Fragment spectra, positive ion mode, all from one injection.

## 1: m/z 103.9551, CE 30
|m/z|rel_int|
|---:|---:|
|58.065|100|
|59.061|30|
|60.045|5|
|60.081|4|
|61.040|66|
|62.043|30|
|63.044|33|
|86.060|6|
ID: No confident formula. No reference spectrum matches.

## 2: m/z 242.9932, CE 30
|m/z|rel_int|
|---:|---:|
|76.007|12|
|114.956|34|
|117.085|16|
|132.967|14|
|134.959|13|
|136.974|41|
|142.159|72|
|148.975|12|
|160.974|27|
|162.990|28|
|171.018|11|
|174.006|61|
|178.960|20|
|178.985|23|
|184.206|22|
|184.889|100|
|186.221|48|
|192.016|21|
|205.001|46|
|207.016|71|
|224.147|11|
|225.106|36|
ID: Losses from the precursor: HCl to 207.016. No confident formula. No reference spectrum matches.

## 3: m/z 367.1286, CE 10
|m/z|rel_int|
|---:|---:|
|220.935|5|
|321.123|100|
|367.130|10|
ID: Losses from the precursor: CH2O2 to 321.123. Candidate ion formulas, none certain: C12H23N4O7S+ (score 0.12, explains 42%). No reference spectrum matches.

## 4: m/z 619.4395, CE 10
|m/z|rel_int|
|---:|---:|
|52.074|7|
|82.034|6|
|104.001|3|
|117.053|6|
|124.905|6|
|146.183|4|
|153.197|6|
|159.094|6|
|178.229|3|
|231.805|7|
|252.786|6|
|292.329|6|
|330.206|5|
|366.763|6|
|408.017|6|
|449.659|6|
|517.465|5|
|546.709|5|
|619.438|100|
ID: Tentative composition C31H64NaO10+. This ion alone may not settle the call.

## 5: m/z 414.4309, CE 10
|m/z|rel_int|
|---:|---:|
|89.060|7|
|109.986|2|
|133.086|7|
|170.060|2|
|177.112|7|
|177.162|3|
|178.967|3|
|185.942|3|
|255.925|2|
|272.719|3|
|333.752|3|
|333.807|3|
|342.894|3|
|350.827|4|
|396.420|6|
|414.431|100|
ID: Tentative composition C26H56NO2+.

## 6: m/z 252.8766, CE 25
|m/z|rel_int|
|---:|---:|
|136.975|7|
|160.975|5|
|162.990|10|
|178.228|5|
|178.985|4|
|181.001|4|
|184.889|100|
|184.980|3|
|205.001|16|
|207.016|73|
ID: Likely inorganic or metal-containing ion. A better scan would help confirm this.

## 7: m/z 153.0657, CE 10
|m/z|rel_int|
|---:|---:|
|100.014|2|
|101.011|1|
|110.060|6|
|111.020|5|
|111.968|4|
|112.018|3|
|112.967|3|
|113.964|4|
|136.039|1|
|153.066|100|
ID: Losses from the precursor: NH3 to 136.039, HNCO to 110.060. Low-mass fragments fit 110.060 C6H8NO+. No confident formula. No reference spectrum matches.

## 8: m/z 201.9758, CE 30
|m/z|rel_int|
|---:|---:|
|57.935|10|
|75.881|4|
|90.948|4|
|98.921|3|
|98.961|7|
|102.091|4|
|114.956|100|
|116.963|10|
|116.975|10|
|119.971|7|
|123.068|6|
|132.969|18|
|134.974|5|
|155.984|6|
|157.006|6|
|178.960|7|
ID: Likely inorganic or metal-containing ion.

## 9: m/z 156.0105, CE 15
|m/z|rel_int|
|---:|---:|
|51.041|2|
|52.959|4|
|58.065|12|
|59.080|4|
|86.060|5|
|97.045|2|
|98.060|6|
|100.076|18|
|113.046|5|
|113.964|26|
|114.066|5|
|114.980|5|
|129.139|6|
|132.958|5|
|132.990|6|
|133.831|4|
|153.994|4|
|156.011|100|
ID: Losses from the precursor: C3H6 to 113.964. No confident formula. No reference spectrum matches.

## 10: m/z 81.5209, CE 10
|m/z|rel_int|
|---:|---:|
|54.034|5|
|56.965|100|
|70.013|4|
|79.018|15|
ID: No confident formula. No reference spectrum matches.

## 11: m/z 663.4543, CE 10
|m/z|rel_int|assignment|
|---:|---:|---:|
|57.034|2|C3H5O+|
|83.918|3||
|172.894|3||
|186.807|2||
|269.244|3||
|305.221|3||
|374.780|3||
|419.198|3||
|420.418|3||
|435.043|3||
|438.070|3||
|542.041|3||
|607.392|31|C38H56O4P+|
|663.455|100|C42H64O4P+ precursor|
ID: Tentative composition C42H64O4P+. Class: Organic phosphoric acids and derivatives.
Candidates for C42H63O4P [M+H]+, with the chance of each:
  Tris(2,4-di-tert-butylphenyl)phosphate, CC(C)(C)c1ccc(OP(=O)(Oc2ccc(C(C)(C)C)cc2C(C)(C)C)Oc2ccc(C(C)(C)C)cc2C(C)(C)C)c(C(C)(C)C)c1 (11%)
  none of these (89%)

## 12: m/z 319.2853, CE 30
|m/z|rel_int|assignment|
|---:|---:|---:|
|57.070|44|C4H9+|
|71.086|28|C5H11+|
|84.960|3||
|85.101|21|C6H13+|
|89.060|100||
|107.070|5|C4H11O3+|
|133.086|14||
|151.097|7|C6H15O4+|
|198.904|12||
|206.929|8||
|210.905|7||
|216.915|5||
|224.938|3||
|226.900|5||
|228.915|10||
|254.862|5||
|254.894|7||
|255.848|4||
|255.893|5||
|273.222|5||
|273.859|7||
|297.089|4||
ID: Likely Triethylene Glycol Monododecyl Ether, CCCCCCCCCCCCOCCOCCOCCO or a close isomer (C18H38O4, [M+H]+). Class: Organooxygen compounds.
Candidates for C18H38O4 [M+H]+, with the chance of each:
  Triethylene Glycol Monododecyl Ether, CCCCCCCCCCCCOCCOCCOCCO (73%)
  none of these (27%)

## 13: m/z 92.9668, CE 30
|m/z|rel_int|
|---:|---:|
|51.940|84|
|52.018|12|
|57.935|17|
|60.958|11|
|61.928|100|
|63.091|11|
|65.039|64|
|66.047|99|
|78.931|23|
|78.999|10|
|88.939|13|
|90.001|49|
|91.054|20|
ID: No confident formula. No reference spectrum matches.

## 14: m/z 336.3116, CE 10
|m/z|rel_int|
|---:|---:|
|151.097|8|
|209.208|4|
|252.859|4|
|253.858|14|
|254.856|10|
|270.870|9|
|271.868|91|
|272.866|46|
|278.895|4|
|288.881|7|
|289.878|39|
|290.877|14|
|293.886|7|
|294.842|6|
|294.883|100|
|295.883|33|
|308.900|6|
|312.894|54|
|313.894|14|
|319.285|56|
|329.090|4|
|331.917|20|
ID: Tentative composition C18H42NO4+. A better scan would help confirm this. Some main peaks are unassigned, so the spectrum may be mixed.

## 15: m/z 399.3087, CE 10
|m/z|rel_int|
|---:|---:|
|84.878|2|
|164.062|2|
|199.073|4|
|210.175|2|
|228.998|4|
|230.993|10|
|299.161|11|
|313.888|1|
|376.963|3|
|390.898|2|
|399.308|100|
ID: Tentative composition C21H44NaO5+. A better scan would help confirm this.

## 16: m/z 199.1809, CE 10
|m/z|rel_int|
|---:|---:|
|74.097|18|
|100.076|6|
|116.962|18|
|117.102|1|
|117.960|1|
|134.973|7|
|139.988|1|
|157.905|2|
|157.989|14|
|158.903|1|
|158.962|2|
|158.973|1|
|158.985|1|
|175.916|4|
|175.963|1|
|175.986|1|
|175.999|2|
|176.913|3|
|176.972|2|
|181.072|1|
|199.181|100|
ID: Composition C11H23N2O+; not identified further. A better scan would help confirm this.

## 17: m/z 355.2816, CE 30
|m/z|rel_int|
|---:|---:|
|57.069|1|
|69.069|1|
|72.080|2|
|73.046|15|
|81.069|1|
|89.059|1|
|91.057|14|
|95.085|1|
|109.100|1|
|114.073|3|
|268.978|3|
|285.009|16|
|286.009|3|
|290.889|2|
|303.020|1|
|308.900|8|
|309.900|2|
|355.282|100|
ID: Likely siloxane background ion.

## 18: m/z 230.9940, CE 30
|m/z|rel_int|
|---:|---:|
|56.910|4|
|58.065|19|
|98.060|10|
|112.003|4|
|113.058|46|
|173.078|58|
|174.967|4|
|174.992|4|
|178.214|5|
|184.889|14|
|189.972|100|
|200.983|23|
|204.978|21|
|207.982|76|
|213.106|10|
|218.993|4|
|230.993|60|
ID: Likely inorganic or metal-containing ion.

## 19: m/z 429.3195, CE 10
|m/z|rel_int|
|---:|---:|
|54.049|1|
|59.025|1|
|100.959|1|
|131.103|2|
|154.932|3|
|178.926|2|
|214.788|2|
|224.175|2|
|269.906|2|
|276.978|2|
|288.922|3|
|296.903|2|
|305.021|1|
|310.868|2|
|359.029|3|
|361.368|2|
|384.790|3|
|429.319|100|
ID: Composition C22H46NaO6+; not identified further. This ion alone may not settle the call.

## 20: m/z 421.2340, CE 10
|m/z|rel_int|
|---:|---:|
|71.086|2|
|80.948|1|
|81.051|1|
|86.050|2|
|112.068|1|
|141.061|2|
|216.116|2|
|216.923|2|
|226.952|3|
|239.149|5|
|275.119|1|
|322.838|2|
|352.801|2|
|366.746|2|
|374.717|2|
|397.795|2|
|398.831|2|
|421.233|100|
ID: Tentative composition C18H39NaO7P+. This ion alone may not settle the call.

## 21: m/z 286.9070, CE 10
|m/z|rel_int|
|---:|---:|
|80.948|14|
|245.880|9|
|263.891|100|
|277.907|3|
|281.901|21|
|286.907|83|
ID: Likely inorganic or metal-containing ion.

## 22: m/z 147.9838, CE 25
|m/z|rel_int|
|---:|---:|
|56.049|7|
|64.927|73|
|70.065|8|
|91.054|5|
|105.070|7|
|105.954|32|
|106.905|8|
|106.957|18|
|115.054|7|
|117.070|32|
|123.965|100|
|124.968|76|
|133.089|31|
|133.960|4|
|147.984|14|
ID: Likely inorganic or metal-containing ion.

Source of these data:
Source given for the study: Homo sapiens
Study: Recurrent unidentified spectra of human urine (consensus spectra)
